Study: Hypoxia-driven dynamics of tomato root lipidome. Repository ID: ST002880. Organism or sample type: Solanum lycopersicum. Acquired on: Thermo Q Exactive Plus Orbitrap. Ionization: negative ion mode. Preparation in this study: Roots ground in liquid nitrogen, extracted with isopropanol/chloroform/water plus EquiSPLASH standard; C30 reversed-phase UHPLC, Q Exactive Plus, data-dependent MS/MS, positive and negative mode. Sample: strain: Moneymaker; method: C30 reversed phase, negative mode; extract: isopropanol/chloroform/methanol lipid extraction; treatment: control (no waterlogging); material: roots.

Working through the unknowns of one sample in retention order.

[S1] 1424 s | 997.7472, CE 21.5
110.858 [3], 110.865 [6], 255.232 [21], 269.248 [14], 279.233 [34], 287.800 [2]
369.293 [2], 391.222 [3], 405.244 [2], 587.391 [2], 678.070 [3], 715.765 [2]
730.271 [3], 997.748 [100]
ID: Ion C57H106O11P-, likely [M-H]- of C57H107O11P; structure open. Estimated probability 0.80.
Fragment ions: 997.748 precursor; 587.391 C28H60O10P-; 405.244 C27H33O3-; 279.233 C18H31O2-; 269.248 C17H33O2-; 255.232 C16H31O2-
Possible structures for C57H107O11P [M-H]- (probability): CCCCCC=CCC=CCCCCCCCC(=O)OC(COC(=O)CCCCCCCCCCCCCCC)COP(=O)(O)OCC(O)COC(=O)CCCCCCCCCCCCCCCC (in silico), p=0.12; CCCCCC=CCC=CCCCCCCCC(=O)OC(COC(=O)CCCCCCCCCCCCCCCC)COP(=O)(O)OCC(O)COC(=O)CCCCCCCCCCCCCCC (in silico), p=0.05; CCCCCC=CCC=CCCCCCCCC(=O)OC(COC(=O)CCCCCCCCCCCCCCCC)COP(=O)(O)OCC(CO)OC(=O)CCCCCCCCCCCCCCC (in silico), p=0.03; not listed, p=0.80

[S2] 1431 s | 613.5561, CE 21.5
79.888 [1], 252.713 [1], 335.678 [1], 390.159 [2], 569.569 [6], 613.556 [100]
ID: Likely inorganic or metal-containing ion. Estimated probability 0.65.

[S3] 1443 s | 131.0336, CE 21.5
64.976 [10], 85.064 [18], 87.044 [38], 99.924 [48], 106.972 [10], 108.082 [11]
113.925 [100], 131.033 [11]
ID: Mass differences fit CO2 to 87.044. The spectrum may be mixed.

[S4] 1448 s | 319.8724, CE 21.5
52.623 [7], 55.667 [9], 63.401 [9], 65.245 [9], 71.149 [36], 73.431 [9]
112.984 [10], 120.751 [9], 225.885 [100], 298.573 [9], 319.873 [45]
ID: Likely inorganic or metal-containing ion. A better scan would help confirm this. Estimated probability 0.78.

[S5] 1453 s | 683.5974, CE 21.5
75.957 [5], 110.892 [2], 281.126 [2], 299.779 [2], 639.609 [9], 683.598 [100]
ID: Likely inorganic or metal-containing ion. Estimated probability 0.65.

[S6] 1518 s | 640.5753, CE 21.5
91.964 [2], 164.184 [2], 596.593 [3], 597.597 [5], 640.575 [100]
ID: Likely inorganic or metal-containing ion. Estimated probability 0.65.

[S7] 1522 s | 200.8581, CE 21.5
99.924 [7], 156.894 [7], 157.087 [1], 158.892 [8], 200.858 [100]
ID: Likely inorganic or metal-containing ion. Estimated probability 0.80.

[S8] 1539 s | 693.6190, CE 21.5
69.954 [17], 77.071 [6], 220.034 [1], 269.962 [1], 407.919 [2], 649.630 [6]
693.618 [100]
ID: Likely inorganic or metal-containing ion. Estimated probability 0.65.

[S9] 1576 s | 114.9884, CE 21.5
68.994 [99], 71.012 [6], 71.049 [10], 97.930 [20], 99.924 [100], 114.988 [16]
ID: Likely inorganic or metal-containing ion. A better scan would help confirm this. Estimated probability 0.78. The spectrum may be mixed.

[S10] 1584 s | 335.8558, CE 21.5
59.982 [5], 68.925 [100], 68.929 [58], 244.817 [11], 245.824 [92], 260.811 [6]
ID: Likely inorganic or metal-containing ion. Estimated probability 0.65.

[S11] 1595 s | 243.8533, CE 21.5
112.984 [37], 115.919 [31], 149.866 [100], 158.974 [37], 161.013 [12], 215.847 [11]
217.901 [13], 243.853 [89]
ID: Likely inorganic or metal-containing ion. Estimated probability 0.80.

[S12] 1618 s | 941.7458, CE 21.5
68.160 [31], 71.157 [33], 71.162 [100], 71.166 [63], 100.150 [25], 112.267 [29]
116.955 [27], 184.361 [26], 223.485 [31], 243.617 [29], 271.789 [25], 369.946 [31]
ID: Ion formula probably C58H101O9-. A better scan would help confirm this. Much of the strong signal is not assigned to this ion.

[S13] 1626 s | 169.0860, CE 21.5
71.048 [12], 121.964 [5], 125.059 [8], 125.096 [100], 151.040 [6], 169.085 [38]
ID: Mass differences fit CO2 to 125.096.

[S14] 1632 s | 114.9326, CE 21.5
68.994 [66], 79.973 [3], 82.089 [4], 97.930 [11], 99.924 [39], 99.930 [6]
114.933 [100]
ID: Likely inorganic or metal-containing ion. A better scan would help confirm this. Estimated probability 0.78. The spectrum may be mixed.

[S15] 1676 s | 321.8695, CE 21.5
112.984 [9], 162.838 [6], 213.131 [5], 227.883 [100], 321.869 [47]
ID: Likely inorganic or metal-containing ion. Estimated probability 0.80.

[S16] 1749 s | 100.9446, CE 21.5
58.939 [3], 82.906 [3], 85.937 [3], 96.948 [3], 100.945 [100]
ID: Likely inorganic or metal-containing ion. Estimated probability 0.65. The spectrum may be mixed.

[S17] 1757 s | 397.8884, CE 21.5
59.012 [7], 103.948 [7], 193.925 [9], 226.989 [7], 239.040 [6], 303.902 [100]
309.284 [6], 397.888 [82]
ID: Likely inorganic or metal-containing ion. Estimated probability 0.80.

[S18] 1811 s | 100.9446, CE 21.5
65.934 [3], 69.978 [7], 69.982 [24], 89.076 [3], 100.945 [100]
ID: Likely inorganic or metal-containing ion. Estimated probability 0.65. The spectrum may be mixed.

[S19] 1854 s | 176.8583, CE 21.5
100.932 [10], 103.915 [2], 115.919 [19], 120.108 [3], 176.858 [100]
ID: Likely inorganic or metal-containing ion. Estimated probability 0.65.

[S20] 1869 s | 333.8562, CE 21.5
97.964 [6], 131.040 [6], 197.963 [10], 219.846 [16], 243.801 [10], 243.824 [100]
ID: Likely inorganic or metal-containing ion. A better scan would help confirm this. Estimated probability 0.78.

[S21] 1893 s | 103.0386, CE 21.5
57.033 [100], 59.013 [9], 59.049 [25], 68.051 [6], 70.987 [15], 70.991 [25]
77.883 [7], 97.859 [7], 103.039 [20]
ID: Mass differences fit CO2 to 59.049, CH2O2 to 57.033.

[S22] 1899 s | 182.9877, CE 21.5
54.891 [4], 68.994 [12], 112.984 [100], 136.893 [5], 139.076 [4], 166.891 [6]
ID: Likely inorganic or metal-containing ion. A better scan would help confirm this. Estimated probability 0.78. The spectrum may be mixed.
